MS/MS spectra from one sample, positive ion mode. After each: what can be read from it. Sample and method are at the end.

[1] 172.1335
pk 55.0545 138 C4H7+
pk 57.0575 106
pk 58.0654 70 C3H8N+
pk 67.0544 487 C5H7+
pk 72.0445 394 C3H6NO+
pk 79.0544 72 C6H7+ (C3H11NO2 lost)
pk 81.0700 140 C6H9+ (C3H9NO2 lost)
pk 83.0856 166 C6H11+ (C3H7NO2 lost)
pk 84.0808 109 C5H10N+ (C4H8O2 lost)
pk 89.0711 343
pk 95.0855 100 C7H11+ (C2H7NO2 lost)
pk 108.0808 140 C7H10N+ (C2H8O2 lost)
pk 109.1013 701 C8H13+ (CH5NO2 lost)
pk 111.0806 76 C7H11O+ (C2H7NO lost)
pk 114.0914 167 C6H12NO+ (C3H6O lost)
pk 125.1076 999
pk 126.0916 343 C7H12NO+ (C2H6O lost)
pk 126.1111 107
pk 142.0865 193 C7H12NO2+ (C2H6 lost)
pk 154.0866 318
pk 155.1064 69 C9H15O2+ (NH3 lost)
pk 156.1019 97 C8H14NO2+ (CH4 lost)
ID: Likely formula C9H17NO2 ([M+H]+, ion C9H18NO2+). The spectrum may be mixed. Elutes at 1.8 min. Collision energy 53.
Ranked candidates for C9H17NO2 [M+H]+: gabapentin, NCC1(CC(=O)O)CCCCC1 (17%); 2-aminonon-5-enoic acid, CCCC=CCCC(N)C(=O)O (7%); other (76%)

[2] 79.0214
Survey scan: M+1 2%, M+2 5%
pk 52.0186 34
pk 61.0109 218 C2H5S+ (H2O lost)
pk 62.0188 63
pk 62.9902 32
pk 63.9980 871
pk 79.0214 999 C2H7OS+ (precursor)
ID: Likely Dimethyl sulfoxide, C[S+](C)[O-] or a close isomer (C2H6OS, [M+H]+). Elutes at 1.8 min. Collision energy 53.
Ranked candidates for C2H6OS [M+H]+: Dimethyl sulfoxide, C[S+](C)[O-] (39%); other (61%)

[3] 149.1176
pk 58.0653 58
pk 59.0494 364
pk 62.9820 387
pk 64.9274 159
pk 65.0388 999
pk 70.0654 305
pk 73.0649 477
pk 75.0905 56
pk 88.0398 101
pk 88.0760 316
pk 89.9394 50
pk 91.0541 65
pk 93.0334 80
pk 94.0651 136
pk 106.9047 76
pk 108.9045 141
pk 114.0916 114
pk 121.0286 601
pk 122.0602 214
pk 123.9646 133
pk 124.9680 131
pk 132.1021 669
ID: By mass alone: 88.0760 C4H10NO+, 73.0649 C4H9O+, 70.0654 C4H8N+, 59.0494 C3H7O+. Often a marker: 70.0654 (proline immonium); isomers are possible. The spectrum may be mixed. Elutes at 1.8 min. Collision energy 53.

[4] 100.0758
pk 55.0180 58 C3H3O+ (C2H7N lost)
pk 55.0545 216 C4H7+ (CH3NO lost)
pk 56.9650 78
pk 57.0699 62 C4H9+ (HNCO lost)
pk 58.0290 61 C2H4NO+ (C3H6 lost)
pk 58.9612 55
pk 59.0607 251
pk 60.0447 160 C2H6NO+ (C3H4 lost)
pk 71.0494 53 C4H7O+ (CH3N lost)
pk 72.0446 314 C3H6NO+ (C2H4 lost)
pk 82.0291 52
pk 82.0655 103 C5H8N+ (H2O lost)
pk 83.0494 153 C5H7O+ (NH3 lost)
pk 83.0857 418
pk 100.0758 999 C5H10NO+ (precursor)
ID: Likely formula C5H9NO ([M+H]+, ion C5H10NO+). The spectrum may be mixed. Elutes at 1.8 min. Collision energy 53.

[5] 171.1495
pk 55.0544 168 C4H7+
pk 57.0575 121
pk 67.0545 362 C5H7+
pk 72.0446 385 C3H6NO+ (C6H13N lost)
pk 79.0543 90 C6H7+ (C3H12N2O lost)
pk 81.0700 131 C6H9+ (C3H10N2O lost)
pk 83.0859 184 C6H11+ (C3H8N2O lost)
pk 84.0809 121 C5H10N+ (C4H9NO lost)
pk 89.0711 268 C3H9N2O+ (C6H10 lost)
pk 97.1011 85 C7H13+ (C2H6N2O lost)
pk 107.0856 85 C8H11+ (CH8N2O lost)
pk 108.0809 156 C7H10N+ (C2H9NO lost)
pk 109.1015 524 C8H13+ (CH6N2O lost)
pk 114.0915 197 C6H12NO+ (C3H7N lost)
pk 125.1076 999 C7H13N2+ (C2H6O lost)
pk 126.0916 312 C7H12NO+ (C2H7N lost)
pk 128.9536 124
pk 142.0860 177
pk 153.1025 85
pk 154.0866 285
pk 155.1064 82
pk 171.1493 456 C9H19N2O+ (precursor)
ID: Ion formula probably C9H19N2O+. The spectrum may be mixed. Elutes at 1.8 min. Collision energy 53.

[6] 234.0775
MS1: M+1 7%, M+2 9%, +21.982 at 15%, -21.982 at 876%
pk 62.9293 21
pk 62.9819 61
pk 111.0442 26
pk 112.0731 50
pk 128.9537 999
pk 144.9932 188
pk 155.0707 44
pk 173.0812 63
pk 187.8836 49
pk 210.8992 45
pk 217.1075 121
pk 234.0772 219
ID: Ion formula probably C7H17NNaO4S+. Much of the strong signal is not assigned to this ion. Elutes at 1.8 min. Collision energy 53.

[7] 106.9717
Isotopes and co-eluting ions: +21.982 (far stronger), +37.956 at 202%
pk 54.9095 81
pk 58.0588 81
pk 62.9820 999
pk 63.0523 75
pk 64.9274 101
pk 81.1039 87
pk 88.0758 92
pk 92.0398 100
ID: Precursor loses CO2 to 62.9820. Elutes at 1.8 min. Collision energy 53.

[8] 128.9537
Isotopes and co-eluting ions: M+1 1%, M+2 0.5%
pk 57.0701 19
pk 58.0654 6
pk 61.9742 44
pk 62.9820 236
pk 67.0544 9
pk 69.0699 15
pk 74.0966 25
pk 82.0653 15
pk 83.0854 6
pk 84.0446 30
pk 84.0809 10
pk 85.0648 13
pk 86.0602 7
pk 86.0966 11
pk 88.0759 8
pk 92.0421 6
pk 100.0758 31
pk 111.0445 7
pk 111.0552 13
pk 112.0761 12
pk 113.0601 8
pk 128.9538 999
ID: No annotation. Elutes at 1.8 min. Collision energy 53.

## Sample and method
Organism listed for the study: Mus musculus
MS platform: Thermo Q Exactive Orbitrap
This injection: material: Feces; chromatography: HILIC; Merck SeQuant ZIC-pHILIC (150 x 2.1mm,5um)
Project: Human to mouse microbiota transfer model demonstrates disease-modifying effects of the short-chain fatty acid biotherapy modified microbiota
